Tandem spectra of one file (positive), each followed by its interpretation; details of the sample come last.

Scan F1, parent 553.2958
120.081 (22) (C8H10N+);
127.087 (14) (C6H11N2O+);
136.076 (14) (C8H10NO+);
155.081 (27) (C7H11N2O2+);
171.076 (76) (C7H11N2O3+);
173.091 (35) (C7H13N2O3+);
183.148 (100) (C10H19N2O+);
229.156 (22);
240.135 (14);
268.129 (21) (C12H18N3O4+);
296.163 (16) (C19H22NO2+);
318.166 (16);
353.219 (59);
381.211 (35);
383.228 (24);
410.238 (36);
438.235 (25) (C20H32N5O6+ (loss of C5H9NO2));
553.298 (51) (C25H41N6O8+ (precursor))
Interpretation: C25H41N6O8+; most likely C25H40N6O8 as [M+H]+. No structure assigned. Elutes at 174 s.

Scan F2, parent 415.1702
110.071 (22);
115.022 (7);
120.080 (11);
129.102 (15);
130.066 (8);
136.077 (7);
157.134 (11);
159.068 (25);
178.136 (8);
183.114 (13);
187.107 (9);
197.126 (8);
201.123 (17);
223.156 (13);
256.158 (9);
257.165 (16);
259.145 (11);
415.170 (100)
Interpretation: Low-mass fragments fit 120.080 C8H10N+. Elutes at 184 s.

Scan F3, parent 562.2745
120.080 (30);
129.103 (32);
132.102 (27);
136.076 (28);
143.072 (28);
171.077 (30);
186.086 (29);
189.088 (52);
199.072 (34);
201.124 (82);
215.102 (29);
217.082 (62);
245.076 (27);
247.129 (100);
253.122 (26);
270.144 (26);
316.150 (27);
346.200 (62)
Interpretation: Low-mass fragments fit 120.080 C8H10N+. Elutes at 187 s.

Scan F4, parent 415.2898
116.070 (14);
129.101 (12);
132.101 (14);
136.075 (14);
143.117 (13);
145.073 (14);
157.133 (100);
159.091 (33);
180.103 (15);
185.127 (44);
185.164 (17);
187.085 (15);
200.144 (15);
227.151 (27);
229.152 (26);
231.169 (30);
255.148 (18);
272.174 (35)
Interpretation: Low-mass fragments fit 116.070 C5H10NO2+. Elutes at 238 s.

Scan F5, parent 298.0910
120.043 (17) (C7H6NO+ (loss of C6H10O6));
148.039 (100) (C8H6NO2+ (loss of C5H10O5));
149.041 (11);
166.049 (50) (C8H8NO3+ (loss of C5H8O4));
167.052 (5);
180.064 (4)
Interpretation: C13H16NO7+; most likely C13H15NO7 as [M+H]+. No structure assigned. Elutes at 240 s.

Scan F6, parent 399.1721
110.070 (12);
116.072 (7);
120.079 (10);
124.074 (6) (C7H10NO+);
129.103 (11) (C6H13N2O+);
140.069 (7) (C7H10NO2+);
143.072 (39);
143.116 (8) (C7H15N2O+);
156.074 (8);
171.111 (7) (C8H15N2O2+);
180.099 (8);
185.162 (7);
208.104 (6);
215.139 (9) (C10H19N2O3+ (loss of C12H8S));
225.129 (7) (C13H21OS+ (loss of C9H6N2O2));
229.152 (10) (C11H21N2O3+ (loss of C11H6S));
337.137 (7) (C20H21N2OS+ (loss of C2H6O2));
399.172 (100) (C22H27N2O3S+ (precursor))
Interpretation: C22H27N2O3S+; most likely C22H26N2O3S as [M+H]+. No structure assigned. This scan alone may not settle the call. Elutes at 242 s.

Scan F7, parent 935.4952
120.079 (2) (C8H10N+);
126.054 (2) (C6H8NO2+);
155.064 (2);
185.088 (2);
186.072 (2) (C3H12N3O6+);
215.132 (3);
227.146 (1);
229.073 (2);
243.123 (1);
294.182 (2);
303.165 (4) (C12H23N4O5+);
343.148 (1);
360.212 (1);
442.149 (2);
461.213 (2);
578.252 (1);
915.515 (2);
935.497 (100) (C52H67N6O10+ (precursor))
Interpretation: [2M+H]+ of C26H33N3O5; a weak lead is COc1cc(C=CC(=O)NCCCCN(CCCN)C(=O)C=Cc2ccc(O)cc2)ccc1O or something close to it. Another ion of the same compound would help confirm this. Elutes at 260 s.

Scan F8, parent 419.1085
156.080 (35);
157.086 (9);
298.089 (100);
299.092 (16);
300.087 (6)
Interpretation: Ranked ion formulas (unconfirmed): C19H19N2O9+ (95% of fragment height); C20H23N2O4S2+ (95% of fragment height). Low-mass fragments fit 156.080 C11H10N+. Elutes at 292 s.

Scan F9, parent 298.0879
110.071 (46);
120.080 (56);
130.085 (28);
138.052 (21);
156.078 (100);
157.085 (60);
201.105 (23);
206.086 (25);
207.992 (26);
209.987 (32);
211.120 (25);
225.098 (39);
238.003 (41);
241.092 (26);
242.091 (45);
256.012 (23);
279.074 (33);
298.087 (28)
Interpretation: Low-mass fragments fit 120.080 C8H10N+. Elutes at 294 s.

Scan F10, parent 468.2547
285.162 (20) (C22H21+ (loss of C9H13NO3));
286.165 (4);
343.169 (18) (C24H23O2+ (loss of C7H11NO));
344.177 (100);
345.180 (21);
346.181 (3);
468.254 (9) (C31H34NO3+ (precursor))
Interpretation: Ion formula probably C31H34NO3+. Possibly formed in the source. Elutes at 299 s.

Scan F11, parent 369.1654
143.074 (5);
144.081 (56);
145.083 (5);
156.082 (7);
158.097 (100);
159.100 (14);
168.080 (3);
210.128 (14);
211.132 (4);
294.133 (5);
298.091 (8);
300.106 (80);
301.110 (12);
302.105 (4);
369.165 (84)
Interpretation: Ranked ion formulas (unconfirmed): C17H25N2O7+ (84% of fragment height). Low-mass fragments fit 158.097 C11H12N+. Elutes at 300 s.

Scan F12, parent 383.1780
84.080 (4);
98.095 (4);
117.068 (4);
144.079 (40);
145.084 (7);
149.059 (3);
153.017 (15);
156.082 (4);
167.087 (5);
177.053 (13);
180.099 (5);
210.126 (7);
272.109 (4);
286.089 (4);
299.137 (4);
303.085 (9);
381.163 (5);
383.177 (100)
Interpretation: Losses from the precursor: C8H13NO5 to 180.099. Low-mass fragments fit 98.095 C6H12N+, 84.080 C5H10N+. Elutes at 303 s.

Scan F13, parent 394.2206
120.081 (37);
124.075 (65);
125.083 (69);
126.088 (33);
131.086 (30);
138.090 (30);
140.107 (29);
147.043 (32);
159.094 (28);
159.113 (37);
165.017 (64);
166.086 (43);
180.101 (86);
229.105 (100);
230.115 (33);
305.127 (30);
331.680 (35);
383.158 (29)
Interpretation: Low-mass fragments fit 131.086 C10H11+, 120.081 C8H10N+. Elutes at 317 s.

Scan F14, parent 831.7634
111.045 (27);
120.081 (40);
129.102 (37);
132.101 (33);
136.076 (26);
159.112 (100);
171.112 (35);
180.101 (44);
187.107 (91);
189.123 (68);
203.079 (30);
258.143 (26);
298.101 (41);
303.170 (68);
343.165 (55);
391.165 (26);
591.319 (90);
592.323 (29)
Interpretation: Low-mass fragments fit 120.081 C8H10N+. Elutes at 345 s.

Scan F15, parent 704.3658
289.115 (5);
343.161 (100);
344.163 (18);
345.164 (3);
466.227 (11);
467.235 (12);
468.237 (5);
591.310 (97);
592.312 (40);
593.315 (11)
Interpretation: Ranked ion formulas (unconfirmed): C37H54NO12+ (96% of fragment height). Elutes at 375 s.

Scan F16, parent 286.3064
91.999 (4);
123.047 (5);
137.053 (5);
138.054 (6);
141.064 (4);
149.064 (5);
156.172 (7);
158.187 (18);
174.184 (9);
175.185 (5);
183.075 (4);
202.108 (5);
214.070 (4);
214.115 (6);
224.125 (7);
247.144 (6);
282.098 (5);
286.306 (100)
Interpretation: Low-mass fragments fit 174.184 C10H24NO+. Elutes at 375 s.

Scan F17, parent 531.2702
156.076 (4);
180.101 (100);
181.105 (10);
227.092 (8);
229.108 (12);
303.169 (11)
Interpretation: The ion is C28H44KO7+. Another ion of the same compound would help confirm this. Some main peaks are unassigned, so the spectrum may be mixed. Elutes at 385 s.

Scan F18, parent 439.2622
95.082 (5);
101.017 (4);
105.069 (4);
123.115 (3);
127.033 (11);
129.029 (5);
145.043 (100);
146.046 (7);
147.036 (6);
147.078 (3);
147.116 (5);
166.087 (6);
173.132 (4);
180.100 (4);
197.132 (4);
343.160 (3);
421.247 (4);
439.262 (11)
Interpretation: Ranked ion formulas (unconfirmed): C23H39N2O4S+ (87% of fragment height). Elutes at 390 s.

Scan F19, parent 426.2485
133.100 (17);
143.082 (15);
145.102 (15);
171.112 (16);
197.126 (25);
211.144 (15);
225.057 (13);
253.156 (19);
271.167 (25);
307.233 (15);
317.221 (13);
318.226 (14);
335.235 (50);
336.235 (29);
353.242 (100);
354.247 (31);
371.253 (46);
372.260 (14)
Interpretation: No annotation. Elutes at 399 s.

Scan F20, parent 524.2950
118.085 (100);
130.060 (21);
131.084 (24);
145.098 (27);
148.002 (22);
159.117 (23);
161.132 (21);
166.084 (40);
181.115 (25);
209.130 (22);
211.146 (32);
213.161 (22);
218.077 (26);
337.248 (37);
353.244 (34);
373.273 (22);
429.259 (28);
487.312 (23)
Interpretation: Low-mass fragments fit 159.117 C12H15+, 118.085 C5H12NO2+. Elutes at 403 s.

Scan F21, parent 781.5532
161.133 (9) (C12H17+);
195.134 (8);
207.132 (8);
215.177 (9) (C16H23+);
243.133 (11);
245.151 (26) (C16H21O2+);
271.165 (33);
277.213 (9) (C18H29O2+);
335.234 (29) (C24H31O+);
336.237 (16);
353.243 (96) (C24H33O2+);
354.247 (30);
355.251 (12);
357.275 (100) (C24H37O2+);
358.279 (35);
371.253 (51) (C24H35O3+);
372.255 (15);
389.264 (30) (C24H37O4+)
Interpretation: C48H77O8+; most likely C48H76O8 as [M+H]+. No structure assigned. Class: Steroids and steroid derivatives. Elutes at 404 s.
Possible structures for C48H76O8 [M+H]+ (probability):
  CC(CCC(=O)O)C1CCC2C3C(O)CC4CC(OC(=O)CCC(C)C5CCC6C7C(=O)CC8CC(O)CCC8(C)C7CC(O)C56C)CCC4(C)C3CCC12C (in silico) (0.10)
  CC(CCC(=O)OC1CCC2(C)C(C1)CC(O)C1C2CCC2(C)C(C(C)CCC(=O)O)CCC12)C1CCC2C3C(=O)C(O)C4CC(O)CCC4(C)C3CCC12C (in silico) (0.06)
  none of these (0.84)

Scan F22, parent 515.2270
135.083 (17);
147.116 (16) (C11H15+);
161.059 (100) (C10H9O2+);
175.075 (18) (C11H11O2+);
187.076 (27) (C12H11O2+);
205.048 (26) (C11H9O4+);
213.091 (20) (C14H13O2+);
243.097 (21);
257.149 (22);
291.135 (19) (C20H19O2+);
307.131 (16) (C20H19O3+);
309.144 (17) (C20H21O3+);
369.204 (37) (C23H29O4+ (loss of C5H6O5));
370.207 (18);
431.248 (26);
467.266 (17);
469.222 (23) (C27H33O7+ (loss of CH2O2));
470.219 (17)
Interpretation: Ion formula probably C28H35O9+. Elutes at 437 s.

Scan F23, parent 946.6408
155.071 (6) (C8H11O3+);
166.086 (6) (C9H12NO2+);
182.081 (20) (C9H12NO3+);
321.258 (8) (C24H33+);
337.253 (15) (C24H33O+);
338.256 (6);
339.266 (15) (C24H35O+);
340.269 (6);
502.331 (42);
503.334 (20);
520.341 (100);
521.344 (41);
522.346 (8);
538.353 (44);
539.358 (13);
556.362 (22) (C33H50NO6+);
557.366 (11);
558.366 (6)
Interpretation: C57H88NO10+; most likely C57H87NO10 as [M+H]+. No structure assigned. Elutes at 471 s.
Possible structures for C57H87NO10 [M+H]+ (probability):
  CC(CCC(=O)OC1CCC2(C)C(C1)CC(O)C1C2CC(O)C2(C)C(C(C)CCC(=O)NC(Cc3ccccc3)C(=O)O)CCC12)C1CCC2C3C(O)CC4CC(O)CCC4(C)C3CC(O)C12C (in silico) (0.20)
  none of these (0.80)

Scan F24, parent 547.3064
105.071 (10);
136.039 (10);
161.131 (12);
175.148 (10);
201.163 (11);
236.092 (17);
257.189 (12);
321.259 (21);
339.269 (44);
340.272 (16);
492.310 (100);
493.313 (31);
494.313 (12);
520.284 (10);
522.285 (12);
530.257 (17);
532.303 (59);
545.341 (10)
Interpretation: No confident match or formula. Elutes at 523 s.

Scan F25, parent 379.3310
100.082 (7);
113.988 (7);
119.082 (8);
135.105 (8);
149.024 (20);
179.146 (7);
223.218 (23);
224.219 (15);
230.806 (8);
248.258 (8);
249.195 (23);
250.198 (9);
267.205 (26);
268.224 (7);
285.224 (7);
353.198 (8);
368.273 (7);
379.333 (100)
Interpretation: Ranked ion formulas (unconfirmed): C23H43N2O2+ (44% of fragment height). Elutes at 599 s.

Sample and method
Listed for the study as a whole: Homo sapiens, Rattus norvegicus
MS platform: maXis
Preparation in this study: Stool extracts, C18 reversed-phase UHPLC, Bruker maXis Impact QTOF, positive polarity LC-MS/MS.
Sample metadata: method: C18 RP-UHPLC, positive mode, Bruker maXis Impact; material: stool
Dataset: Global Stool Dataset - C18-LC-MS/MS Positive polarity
